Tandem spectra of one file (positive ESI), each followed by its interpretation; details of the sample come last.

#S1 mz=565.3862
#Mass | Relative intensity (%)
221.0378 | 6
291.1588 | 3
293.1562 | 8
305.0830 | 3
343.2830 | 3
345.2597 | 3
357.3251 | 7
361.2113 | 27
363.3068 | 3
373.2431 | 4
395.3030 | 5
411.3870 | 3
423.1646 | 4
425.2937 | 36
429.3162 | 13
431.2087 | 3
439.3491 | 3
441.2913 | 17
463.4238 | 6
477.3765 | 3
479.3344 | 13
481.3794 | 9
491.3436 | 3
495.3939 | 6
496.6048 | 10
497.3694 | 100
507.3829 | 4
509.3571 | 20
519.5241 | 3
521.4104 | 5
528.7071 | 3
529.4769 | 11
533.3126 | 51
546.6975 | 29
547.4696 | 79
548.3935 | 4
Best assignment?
Ion formula probably C36H53O5+. This scan alone may not settle the call. Much of the strong signal is not assigned to this ion. It comes off at 745 s.

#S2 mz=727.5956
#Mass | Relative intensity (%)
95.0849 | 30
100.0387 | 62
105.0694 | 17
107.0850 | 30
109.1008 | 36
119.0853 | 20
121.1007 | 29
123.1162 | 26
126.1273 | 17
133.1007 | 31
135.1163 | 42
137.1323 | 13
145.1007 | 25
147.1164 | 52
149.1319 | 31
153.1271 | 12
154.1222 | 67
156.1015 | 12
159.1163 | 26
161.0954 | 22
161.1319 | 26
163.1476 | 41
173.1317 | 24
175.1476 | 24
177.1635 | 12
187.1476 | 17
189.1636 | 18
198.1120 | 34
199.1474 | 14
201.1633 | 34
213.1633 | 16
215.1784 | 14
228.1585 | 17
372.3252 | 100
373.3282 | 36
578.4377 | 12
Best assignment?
Fragments with one fitting formula: 173.1317 C13H17+, 163.1476 C12H19+, 161.1319 C12H17+, 159.1163 C12H15+, 156.1015 C8H14NO2+, 154.1222 C9H16NO+, 153.1271 C10H17O+, 149.1319 C11H17+, 147.1164 C11H15+, 145.1007 C11H13+, 137.1323 C10H17+, 135.1163 C10H15+, 133.1007 C10H13+, 126.1273 C8H16N+, 123.1162 C9H15+, 121.1007 C9H13+, 119.0853 C9H11+, 109.1008 C8H13+, 107.0850 C8H11+, 105.0694 C8H9+, 100.0387 C4H6NO2+, 95.0849 C7H11+. Candidate ion formulas, none certain: C45H79N2O5+ (score 0.36, explains 100%). It comes off at 776 s.

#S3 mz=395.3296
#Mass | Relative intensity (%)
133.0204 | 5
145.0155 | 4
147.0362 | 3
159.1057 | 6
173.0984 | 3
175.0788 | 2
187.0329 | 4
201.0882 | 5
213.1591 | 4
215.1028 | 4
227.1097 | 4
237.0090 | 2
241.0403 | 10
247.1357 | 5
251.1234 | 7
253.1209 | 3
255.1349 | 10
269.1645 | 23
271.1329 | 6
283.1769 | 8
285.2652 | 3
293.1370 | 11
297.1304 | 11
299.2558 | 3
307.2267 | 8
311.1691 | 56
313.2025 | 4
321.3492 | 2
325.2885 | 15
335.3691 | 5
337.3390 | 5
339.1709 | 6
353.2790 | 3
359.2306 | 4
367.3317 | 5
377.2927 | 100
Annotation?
Ion formula probably C28H43O+. This scan alone may not settle the call. Much of the strong signal is not assigned to this ion. It comes off at 800 s.

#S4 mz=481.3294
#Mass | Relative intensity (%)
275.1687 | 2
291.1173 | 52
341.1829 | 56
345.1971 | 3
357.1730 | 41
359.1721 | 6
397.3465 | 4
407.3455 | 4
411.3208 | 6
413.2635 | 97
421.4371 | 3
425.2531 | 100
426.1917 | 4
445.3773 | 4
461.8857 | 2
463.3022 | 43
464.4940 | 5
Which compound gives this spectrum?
Ion formula probably C31H45O4+. This scan alone may not settle the call. Much of the strong signal is not assigned to this ion. It comes off at 782 s.

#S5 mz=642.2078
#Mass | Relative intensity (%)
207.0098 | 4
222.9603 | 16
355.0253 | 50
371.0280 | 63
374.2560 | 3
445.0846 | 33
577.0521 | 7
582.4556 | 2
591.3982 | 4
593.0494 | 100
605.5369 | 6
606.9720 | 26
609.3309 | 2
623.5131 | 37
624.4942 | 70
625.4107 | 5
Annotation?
Reads as siloxane background ion. This scan alone may not settle the call. It comes off at 802 s.

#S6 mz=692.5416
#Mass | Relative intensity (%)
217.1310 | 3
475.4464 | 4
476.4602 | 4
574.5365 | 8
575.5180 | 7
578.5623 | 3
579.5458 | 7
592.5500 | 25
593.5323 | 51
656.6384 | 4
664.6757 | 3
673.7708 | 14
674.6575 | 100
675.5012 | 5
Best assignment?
Reads as inorganic or metal-containing ion. It comes off at 793 s.

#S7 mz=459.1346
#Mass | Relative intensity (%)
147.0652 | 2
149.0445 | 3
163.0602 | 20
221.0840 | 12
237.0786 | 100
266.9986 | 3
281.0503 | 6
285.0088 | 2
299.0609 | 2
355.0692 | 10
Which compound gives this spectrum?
Candidate ion formulas, none certain: C18H27N4O6S2+ (score 0.10, explains 96%). It comes off at 751 s.

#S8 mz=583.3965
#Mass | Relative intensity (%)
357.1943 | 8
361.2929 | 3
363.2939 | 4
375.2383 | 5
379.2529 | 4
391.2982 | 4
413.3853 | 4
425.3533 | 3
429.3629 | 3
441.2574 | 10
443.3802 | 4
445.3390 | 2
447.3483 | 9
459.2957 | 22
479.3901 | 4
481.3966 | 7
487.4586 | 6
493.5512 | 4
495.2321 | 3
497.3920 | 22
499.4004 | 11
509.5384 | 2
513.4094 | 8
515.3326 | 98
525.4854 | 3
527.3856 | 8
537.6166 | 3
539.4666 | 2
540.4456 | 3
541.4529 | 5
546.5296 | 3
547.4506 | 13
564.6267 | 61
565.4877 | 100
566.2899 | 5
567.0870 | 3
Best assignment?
Composition C36H55O6+; not identified further. This scan alone may not settle the call. Much of the strong signal is not assigned to this ion. It comes off at 792 s.

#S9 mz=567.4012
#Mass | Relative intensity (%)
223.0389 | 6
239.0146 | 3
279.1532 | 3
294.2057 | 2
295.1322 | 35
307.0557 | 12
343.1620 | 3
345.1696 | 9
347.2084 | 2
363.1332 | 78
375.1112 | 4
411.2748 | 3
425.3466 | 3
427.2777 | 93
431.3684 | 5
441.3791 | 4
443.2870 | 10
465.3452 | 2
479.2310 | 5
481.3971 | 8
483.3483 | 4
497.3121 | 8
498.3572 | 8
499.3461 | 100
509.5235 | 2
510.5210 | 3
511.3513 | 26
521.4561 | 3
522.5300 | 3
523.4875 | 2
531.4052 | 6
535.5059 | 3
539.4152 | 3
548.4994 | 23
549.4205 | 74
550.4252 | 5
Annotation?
Ion formula probably C36H55O5+. Much of the strong signal is not assigned to this ion. It comes off at 799 s.

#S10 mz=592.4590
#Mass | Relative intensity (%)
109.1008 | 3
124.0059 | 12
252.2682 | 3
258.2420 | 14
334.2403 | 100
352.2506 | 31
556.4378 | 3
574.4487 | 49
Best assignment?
[M+H]+ of C32H65NO6S; a weak lead is CC(C)CCCCCCCCCCCC(O)C(CS(=O)(=O)O)NC(=O)C(O)CCCCCCCCCCC(C)C or something close to it. Likely class: Fatty Acyls. It comes off at 761 s.
Ranked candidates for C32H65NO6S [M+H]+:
- CC(C)CCCCCCCCCCCC(O)C(CS(=O)(=O)O)NC(=O)C(O)CCCCCCCCCCC(C)C (40%)
- CCCCCCCCCCCCCCC(O)C(CS(=O)(=O)O)NC(=O)C(O)CCCCCCCCCCCCC (10%)
- none of these (50%)
Annotated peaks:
- 574.4487: C32H64NO5S+ loss of H2O
- 352.2506: C17H38NO4S+
- 334.2403: C17H36NO3S+
- 258.2420: C15H32NO2+
- 124.0059: C2H6NO3S+

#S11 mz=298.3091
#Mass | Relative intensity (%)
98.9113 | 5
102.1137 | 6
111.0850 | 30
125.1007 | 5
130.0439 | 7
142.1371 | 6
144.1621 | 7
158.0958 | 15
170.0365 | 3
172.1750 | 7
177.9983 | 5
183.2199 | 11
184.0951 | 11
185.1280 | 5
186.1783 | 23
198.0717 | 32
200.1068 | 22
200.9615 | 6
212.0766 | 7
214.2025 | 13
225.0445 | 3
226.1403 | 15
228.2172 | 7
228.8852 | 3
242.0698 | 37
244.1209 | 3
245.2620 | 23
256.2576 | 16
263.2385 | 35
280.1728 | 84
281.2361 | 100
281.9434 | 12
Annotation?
Ion formula probably C19H40NO+. It comes off at 815 s.

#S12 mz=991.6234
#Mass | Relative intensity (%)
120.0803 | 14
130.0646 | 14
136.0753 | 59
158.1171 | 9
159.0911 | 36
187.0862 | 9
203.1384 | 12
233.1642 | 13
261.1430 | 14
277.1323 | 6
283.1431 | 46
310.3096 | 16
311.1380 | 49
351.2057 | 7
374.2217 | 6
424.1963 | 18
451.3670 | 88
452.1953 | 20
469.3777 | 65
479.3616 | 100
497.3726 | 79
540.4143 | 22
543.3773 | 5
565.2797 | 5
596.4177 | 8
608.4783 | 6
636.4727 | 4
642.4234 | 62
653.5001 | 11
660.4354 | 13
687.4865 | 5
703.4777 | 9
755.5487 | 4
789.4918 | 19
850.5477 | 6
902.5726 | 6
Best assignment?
Fragments with one fitting formula: 159.0911 C10H11N2+, 158.1171 C8H16NO2+, 136.0753 C8H10NO+, 130.0646 C9H8N+, 120.0803 C8H10N+. Commonly read as 159.0911 (tryptophan immonium), 136.0753 (tyrosine immonium), though other structures fit. It comes off at 833 s.

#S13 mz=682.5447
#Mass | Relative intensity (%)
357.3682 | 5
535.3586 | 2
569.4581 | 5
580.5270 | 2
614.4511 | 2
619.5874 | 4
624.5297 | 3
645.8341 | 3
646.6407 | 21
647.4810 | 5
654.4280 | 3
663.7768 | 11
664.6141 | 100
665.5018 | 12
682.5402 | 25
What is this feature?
Reads as inorganic or metal-containing ion. It comes off at 784 s.

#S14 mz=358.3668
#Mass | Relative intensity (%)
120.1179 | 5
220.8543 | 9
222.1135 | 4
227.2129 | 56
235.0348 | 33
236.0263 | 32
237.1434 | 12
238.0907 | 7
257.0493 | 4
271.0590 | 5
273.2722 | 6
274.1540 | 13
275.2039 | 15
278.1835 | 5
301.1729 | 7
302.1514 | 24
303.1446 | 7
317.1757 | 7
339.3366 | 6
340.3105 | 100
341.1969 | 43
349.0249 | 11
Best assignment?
Ion formula probably C22H48NO2+. This scan alone may not settle the call. It comes off at 754 s.

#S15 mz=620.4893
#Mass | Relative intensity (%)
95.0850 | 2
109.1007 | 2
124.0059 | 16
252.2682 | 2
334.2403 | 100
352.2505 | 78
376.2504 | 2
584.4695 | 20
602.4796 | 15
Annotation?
[M+H]+ of C34H69NO6S; a weak lead is Sulfobacin A, CC(C)CCCCCCCCCCCC(O)CC(=O)NC(CS(=O)(=O)O)C(O)CCCCCCCCCCCC(C)C or something close to it. Likely class: Fatty Acyls. It comes off at 801 s.
Ranked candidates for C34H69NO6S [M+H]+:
- Sulfobacin A, CC(C)CCCCCCCCCCCC(O)CC(=O)NC(CS(=O)(=O)O)C(O)CCCCCCCCCCCC(C)C (53%)
- CCCCCCCCCCCCCCCC(O)C(=O)NC(CS(=O)(=O)O)C(O)CCCCCCCCCCCCCC (9%)
- none of these (38%)
Annotated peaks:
- 602.4796: C34H68NO5S+ loss of H2O
- 584.4695: C34H66NO4S+ loss of 2 H2O
- 352.2505: C17H38NO4S+
- 334.2403: C17H36NO3S+
- 124.0059: C2H6NO3S+

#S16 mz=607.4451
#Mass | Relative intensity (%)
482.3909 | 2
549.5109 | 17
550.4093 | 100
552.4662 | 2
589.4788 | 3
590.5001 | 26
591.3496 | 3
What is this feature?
Candidate ion formulas, none certain: C38H59N2O4+ (score 0.14, explains 47%). It comes off at 764 s.

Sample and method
Source given for the study: soil microbial community
Acquired on: LTQ Orbitrap Velos Pro
Run details: treatment: rewetting with water to 19% gravimetric water; method: LC-MS/MS positive mode, reversed-phase lipidomics; time: 20 min after wet-up; material: arid grassland soil
Title: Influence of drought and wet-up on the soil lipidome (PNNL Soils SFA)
Tags: soil lipidomics, drought, wet-up
